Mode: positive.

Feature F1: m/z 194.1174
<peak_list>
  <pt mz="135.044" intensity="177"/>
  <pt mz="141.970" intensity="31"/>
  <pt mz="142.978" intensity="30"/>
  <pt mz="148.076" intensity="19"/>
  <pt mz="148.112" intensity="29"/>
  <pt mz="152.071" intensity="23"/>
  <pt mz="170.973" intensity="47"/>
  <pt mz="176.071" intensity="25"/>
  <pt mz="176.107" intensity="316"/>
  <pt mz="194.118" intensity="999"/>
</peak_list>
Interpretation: Losses from the precursor: H2O to 176.107, C3H9N to 135.044. Main product ions: 176.107 C11H14NO+, 152.071 C8H10NO2+, 148.112 C10H14N+, 148.076 C9H10NO+, 135.044 C8H7O2+. Ion C11H16NO2+, likely [M+H]+ of C11H15NO2; structure open. (p = 0.82). RT = 2.2 min.
Ranked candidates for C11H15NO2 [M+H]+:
2-phenyl-2-(propylamino)acetic acid, CCCNC(C(=O)O)c1ccccc1, p=0.13
2-phenyl-2-(trimethylazaniumyl)acetate, C[N+](C)(C)C(C(=O)[O-])c1ccccc1, p=0.07
none of these, p=0.80

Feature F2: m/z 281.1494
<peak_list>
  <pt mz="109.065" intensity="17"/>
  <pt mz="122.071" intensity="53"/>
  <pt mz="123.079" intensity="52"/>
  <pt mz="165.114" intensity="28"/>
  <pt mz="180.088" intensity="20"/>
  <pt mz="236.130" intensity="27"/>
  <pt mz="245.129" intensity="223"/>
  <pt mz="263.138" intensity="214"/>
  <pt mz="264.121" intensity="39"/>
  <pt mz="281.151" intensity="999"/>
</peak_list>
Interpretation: Losses from the precursor: 2 H2O to 245.129. Fragment formulas: 245.129 C14H17N2O2+, 109.065 C7H9O+. The ion is C14H21N2O4+. RT = 2.2 min

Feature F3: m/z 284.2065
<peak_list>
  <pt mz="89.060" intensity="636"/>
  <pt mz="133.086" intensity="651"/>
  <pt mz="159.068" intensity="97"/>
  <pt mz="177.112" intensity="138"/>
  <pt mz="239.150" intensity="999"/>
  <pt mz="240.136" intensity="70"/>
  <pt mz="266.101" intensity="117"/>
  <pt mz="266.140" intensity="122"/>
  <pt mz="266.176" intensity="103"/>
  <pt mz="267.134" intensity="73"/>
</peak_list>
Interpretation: Losses from the precursor: C2H7N to 239.150. Assigned ions: 239.150 C10H23O6+, 133.086 C6H13O3+, 89.060 C4H9O2+. [M+NH4]+ of C12H26O6; best candidate, uncertain: 3,6,9,12,15-Pentaoxaheptadecan-1-ol, CCOCCOCCOCCOCCOCCO. Likely class: Organooxygen compounds. (p = 0.52). RT = 2.2 min.
Ranked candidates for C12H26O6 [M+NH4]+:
3,6,9,12,15-Pentaoxaheptadecan-1-ol, CCOCCOCCOCCOCCOCCO, p=0.52
none of these, p=0.48

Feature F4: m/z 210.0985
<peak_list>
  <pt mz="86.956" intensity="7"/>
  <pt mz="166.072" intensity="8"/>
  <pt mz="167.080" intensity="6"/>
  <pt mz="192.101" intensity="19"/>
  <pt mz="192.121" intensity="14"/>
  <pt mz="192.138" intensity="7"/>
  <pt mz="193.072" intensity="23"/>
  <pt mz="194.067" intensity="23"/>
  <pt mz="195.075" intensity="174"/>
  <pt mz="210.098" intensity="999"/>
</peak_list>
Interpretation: Losses from the precursor: NH3 to 193.072. Assigned ions: 194.067 C7H8N5O2+, 193.072 C8H9N4O2+, 166.072 C6H8N5O+. Ion C8H12N5O2+, likely [M+H]+ of C8H11N5O2; structure open. (p = 0.79). RT = 2.2 min.
Ranked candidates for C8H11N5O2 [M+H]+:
2-amino-6-methoxy-7,9-dimethylpurin-8-one, COc1nc(N)nc2c1n(C)c(=O)n2C, p=0.09
8-hydroxy-6-imino-1,3,9-trimethylpurin-2-one, Cn1c(=N)c2nc(O)n(C)c2n(C)c1=O, p=0.05
none of these, p=0.86

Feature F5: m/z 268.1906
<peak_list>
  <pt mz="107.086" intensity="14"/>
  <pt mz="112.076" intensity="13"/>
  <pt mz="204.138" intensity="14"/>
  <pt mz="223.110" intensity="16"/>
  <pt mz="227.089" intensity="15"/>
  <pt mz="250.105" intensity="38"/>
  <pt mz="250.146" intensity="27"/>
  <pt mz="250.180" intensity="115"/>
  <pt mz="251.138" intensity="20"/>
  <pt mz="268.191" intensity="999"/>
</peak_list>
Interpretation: Losses from the precursor: H2O to 250.180. Assigned ions: 250.180 C15H24NO2+, 204.138 C13H18NO+. Ion C15H26NO3+, likely [M+H]+ of C15H25NO3; structure open. RT = 2.2 min

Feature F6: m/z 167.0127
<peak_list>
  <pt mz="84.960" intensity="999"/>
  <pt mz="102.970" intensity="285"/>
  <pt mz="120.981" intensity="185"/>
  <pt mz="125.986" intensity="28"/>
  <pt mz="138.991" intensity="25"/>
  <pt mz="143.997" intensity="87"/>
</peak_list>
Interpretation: Reads as inorganic or metal-containing ion. (p = 0.80). RT = 2.2 min

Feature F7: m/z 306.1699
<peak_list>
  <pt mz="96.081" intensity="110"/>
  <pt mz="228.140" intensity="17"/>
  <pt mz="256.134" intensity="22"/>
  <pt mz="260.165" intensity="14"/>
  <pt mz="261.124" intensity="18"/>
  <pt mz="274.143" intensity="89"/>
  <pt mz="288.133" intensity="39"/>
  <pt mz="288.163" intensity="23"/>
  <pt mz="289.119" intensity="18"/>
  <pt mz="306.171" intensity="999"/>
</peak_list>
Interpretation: Losses from the precursor: CH4O to 274.143, CH2O2 to 260.165. Assigned ions: 274.143 C16H20NO3+, 96.081 C6H10N+. Ion formula probably C17H24NO4+. (p = 0.70). RT = 2.3 min

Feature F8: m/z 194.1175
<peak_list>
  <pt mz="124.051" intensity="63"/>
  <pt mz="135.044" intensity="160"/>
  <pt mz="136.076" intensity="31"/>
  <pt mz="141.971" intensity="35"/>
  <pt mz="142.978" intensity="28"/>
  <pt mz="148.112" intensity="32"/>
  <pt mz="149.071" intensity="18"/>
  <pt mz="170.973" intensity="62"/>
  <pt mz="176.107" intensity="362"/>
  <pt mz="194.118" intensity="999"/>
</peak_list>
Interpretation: Losses from the precursor: H2O to 176.107, C3H9N to 135.044. Ion C11H16NO2+, likely [M+H]+ of C11H15NO2; structure open. (p = 0.88). RT = 2.3 min

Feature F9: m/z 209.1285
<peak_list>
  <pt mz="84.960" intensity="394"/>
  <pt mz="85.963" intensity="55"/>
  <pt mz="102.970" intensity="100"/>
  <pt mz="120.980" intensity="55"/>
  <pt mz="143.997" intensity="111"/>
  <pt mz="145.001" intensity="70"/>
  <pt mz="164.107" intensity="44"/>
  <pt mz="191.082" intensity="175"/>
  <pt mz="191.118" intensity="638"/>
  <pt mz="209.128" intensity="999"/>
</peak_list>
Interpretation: Losses from the precursor: H2O to 191.118. Fragments: 191.118 C11H15N2O+, 164.107 C10H14NO+. Ion formula probably C11H17N2O2+. RT = 2.3 min

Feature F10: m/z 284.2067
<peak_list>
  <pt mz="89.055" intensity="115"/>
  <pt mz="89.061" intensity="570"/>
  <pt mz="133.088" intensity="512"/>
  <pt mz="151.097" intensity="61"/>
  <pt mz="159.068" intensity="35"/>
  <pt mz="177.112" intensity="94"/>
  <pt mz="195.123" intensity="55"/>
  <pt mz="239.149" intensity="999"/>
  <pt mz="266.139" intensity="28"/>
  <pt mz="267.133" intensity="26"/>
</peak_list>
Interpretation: Losses from the precursor: C2H7N to 239.149. The ion is C12H30NO6+. Likely class: Organooxygen compounds. This scan alone may not settle the call. (p = 0.96). RT = 2.3 min

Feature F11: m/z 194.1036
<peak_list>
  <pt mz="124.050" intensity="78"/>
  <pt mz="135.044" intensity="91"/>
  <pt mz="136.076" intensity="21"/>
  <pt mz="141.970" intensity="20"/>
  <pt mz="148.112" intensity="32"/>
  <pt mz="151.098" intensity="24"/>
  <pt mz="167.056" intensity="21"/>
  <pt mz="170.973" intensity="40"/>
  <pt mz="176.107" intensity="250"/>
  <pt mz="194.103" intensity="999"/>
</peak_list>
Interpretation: The ion is C8H12N5O+. This scan alone may not settle the call. RT = 2.3 min

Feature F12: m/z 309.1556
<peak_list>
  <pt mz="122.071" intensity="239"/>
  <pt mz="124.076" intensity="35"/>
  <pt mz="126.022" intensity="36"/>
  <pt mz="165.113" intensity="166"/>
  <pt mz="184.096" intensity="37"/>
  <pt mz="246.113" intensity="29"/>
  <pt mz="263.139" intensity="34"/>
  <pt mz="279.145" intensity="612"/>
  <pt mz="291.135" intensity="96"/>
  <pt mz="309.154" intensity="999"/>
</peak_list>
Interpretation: Losses from the precursor: CH2O to 279.145. Ion formula probably C14H21N4O4+. This scan alone may not settle the call. (p = 0.82). RT = 2.3 min

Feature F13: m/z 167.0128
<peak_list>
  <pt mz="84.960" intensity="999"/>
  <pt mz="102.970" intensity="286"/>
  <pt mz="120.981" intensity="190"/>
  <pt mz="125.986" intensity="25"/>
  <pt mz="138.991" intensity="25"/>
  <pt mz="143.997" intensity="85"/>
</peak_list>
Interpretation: Reads as inorganic or metal-containing ion. (p = 0.80). RT = 2.3 min

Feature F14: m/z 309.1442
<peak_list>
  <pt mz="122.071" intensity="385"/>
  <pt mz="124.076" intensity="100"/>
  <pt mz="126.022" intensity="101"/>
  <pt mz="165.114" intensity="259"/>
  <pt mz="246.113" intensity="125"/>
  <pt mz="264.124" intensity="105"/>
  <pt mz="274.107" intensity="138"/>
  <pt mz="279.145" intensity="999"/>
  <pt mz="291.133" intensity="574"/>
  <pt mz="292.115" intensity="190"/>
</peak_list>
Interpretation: Losses from the precursor: H2O to 291.133, H2O + NH3 to 274.107, CH3NO to 264.124. By mass alone: 165.114 C8H13N4+, 124.076 C7H10NO+, 122.071 C6H8N3+. No confident formula. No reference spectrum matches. RT = 2.3 min

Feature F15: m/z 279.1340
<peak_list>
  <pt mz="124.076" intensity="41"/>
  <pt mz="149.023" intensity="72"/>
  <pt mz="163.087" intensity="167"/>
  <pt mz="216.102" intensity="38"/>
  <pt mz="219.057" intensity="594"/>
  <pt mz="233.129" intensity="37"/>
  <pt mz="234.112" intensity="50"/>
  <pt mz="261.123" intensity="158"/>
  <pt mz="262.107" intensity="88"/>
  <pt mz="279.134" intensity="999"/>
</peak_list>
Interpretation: Losses from the precursor: NH3 to 262.107, H2O to 261.123. The ion is C14H19N2O4+. This scan alone may not settle the call. RT = 2.4 min

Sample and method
Source given for the study: environmental samples
MS platform: Q Exactive
Extract: solid phase extraction (PPL), methanol
Material: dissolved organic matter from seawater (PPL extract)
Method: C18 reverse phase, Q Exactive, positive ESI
Setting: oxycline
Project: Lab ETNP 2017 and 2018
